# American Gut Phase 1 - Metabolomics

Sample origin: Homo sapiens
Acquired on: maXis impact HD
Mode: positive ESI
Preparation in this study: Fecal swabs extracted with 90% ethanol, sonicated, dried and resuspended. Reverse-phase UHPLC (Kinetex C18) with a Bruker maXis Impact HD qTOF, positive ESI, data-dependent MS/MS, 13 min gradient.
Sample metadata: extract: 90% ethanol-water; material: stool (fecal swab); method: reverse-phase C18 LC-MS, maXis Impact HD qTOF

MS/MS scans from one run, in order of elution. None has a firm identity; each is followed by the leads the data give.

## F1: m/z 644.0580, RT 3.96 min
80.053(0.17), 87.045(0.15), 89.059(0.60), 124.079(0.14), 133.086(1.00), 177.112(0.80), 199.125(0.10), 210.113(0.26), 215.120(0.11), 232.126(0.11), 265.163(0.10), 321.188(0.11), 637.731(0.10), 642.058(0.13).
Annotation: By mass alone: 89.059 C4H9O2+, 87.045 C4H7O2+. Often a marker: 89.059 (polyethylene glycol unit); isomers are possible. Formula: undetermined. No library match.

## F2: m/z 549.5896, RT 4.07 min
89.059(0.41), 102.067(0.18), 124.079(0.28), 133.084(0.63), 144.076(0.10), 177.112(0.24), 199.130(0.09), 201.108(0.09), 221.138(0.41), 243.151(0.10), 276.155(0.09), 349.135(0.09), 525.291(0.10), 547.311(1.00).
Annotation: By mass alone: 89.059 C4H9O2+. Often a marker: 89.059 (polyethylene glycol unit); isomers are possible. Formula: undetermined. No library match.

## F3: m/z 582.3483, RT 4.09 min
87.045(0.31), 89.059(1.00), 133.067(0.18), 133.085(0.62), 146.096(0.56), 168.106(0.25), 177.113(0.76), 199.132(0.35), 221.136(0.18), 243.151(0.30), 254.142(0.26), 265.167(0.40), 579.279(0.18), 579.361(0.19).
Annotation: By mass alone: 146.096 C10H12N+, 89.059 C4H9O2+, 87.045 C4H7O2+. Often a marker: 89.059 (polyethylene glycol unit); isomers are possible. Formula: undetermined. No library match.

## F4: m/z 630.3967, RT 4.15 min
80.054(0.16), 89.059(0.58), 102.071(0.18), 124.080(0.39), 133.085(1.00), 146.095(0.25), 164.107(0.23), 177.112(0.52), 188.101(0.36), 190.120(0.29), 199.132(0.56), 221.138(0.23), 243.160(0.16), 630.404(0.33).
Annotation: By mass alone: 89.059 C4H9O2+. Often a marker: 89.059 (polyethylene glycol unit); isomers are possible. Formula: undetermined. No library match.

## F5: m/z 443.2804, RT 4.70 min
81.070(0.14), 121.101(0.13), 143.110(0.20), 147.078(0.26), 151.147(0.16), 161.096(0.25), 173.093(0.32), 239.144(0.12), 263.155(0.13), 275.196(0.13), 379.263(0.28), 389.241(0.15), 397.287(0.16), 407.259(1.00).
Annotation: Ion formula probably C27H39O5+. (p = 0.59).
Assigned peaks: 81.070 C6H9+; 121.101 C9H13+; 151.147 C11H19+; 161.096 C11H13O+; 239.144 C17H19O+; 379.263 C26H35O2+ (loss of CH2O2 + H2O); 407.259 C27H35O3+ (loss of 2 H2O)

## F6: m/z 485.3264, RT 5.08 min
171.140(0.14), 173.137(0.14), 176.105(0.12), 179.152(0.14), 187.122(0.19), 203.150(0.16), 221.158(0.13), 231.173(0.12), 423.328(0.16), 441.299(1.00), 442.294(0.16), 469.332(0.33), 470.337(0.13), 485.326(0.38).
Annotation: Ion formula probably C30H45O5+. A better scan would help confirm this.

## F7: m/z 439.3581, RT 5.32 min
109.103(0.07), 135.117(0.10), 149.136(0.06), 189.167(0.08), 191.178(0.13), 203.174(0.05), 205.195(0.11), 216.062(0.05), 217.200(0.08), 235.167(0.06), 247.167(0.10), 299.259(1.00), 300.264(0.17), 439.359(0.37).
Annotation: The ion is C30H47O2+. A better scan would help confirm this. Much of the strong signal is not assigned to this ion.

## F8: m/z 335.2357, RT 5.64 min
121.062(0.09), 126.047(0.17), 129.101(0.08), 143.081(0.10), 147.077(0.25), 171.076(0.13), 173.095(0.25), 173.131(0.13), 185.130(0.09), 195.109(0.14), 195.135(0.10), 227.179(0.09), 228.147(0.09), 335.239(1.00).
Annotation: By mass alone: 173.131 C13H17+. Formula: undetermined. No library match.

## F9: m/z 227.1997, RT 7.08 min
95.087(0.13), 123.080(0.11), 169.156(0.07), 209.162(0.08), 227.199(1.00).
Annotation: Ion formula probably C14H27O2+. A better scan would help confirm this.

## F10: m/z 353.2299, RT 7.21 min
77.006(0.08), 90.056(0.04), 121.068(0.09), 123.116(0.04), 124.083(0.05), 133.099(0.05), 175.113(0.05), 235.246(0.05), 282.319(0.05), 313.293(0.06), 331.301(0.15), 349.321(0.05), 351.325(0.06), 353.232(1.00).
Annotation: Formula: undetermined. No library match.

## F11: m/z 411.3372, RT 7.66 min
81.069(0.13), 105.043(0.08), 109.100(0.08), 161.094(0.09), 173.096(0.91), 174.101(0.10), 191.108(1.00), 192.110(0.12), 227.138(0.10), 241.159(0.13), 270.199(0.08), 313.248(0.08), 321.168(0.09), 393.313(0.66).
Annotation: By mass alone: 109.100 C8H13+, 81.069 C6H9+. Formula: undetermined. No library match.

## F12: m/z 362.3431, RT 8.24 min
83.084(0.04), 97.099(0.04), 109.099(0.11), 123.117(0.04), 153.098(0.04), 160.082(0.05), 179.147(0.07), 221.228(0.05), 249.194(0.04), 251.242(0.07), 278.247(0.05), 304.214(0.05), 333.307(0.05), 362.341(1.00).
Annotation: The ion is C24H44NO+. A better scan would help confirm this.

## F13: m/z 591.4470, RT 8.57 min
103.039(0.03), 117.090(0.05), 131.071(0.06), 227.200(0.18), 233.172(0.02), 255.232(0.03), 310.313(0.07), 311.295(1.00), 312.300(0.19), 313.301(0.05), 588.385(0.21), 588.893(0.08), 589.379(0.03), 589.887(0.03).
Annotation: Tentatively CCCCCCCCCCCCCCCCCC(=O)OCCOCCOCCOCCOCCOCCC(=O)OC or a related isomer (C32H62O9, [M+H]+). (p = 0.51).
Structure candidates for C32H62O9 [M+H]+, most likely first: CCCCCCCCCCCCCCCCCC(=O)OCCOCCOCCOCCOCCOCCC(=O)OC 0.51; CCCCCCCCCCCCCCCCCC(=O)OCCOCCOCCOCCOCCOCCOC(C)=O 0.09; other 0.40
Assigned peaks: 117.090 C6H13O2+; 227.200 C14H27O2+; 311.295 C20H39O2+

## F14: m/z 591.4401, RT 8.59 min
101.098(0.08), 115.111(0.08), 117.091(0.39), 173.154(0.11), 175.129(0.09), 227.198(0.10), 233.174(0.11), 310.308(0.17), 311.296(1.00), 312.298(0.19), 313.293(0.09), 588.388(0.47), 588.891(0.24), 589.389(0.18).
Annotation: By mass alone: 173.154 C10H21O2+, 117.091 C6H13O2+. Formula: undetermined. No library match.

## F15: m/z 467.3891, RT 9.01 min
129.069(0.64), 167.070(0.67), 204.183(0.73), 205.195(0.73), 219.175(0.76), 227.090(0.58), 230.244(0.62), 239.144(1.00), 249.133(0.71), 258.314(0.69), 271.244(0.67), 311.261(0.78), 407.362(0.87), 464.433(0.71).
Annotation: Ion formula probably C32H51O2+.
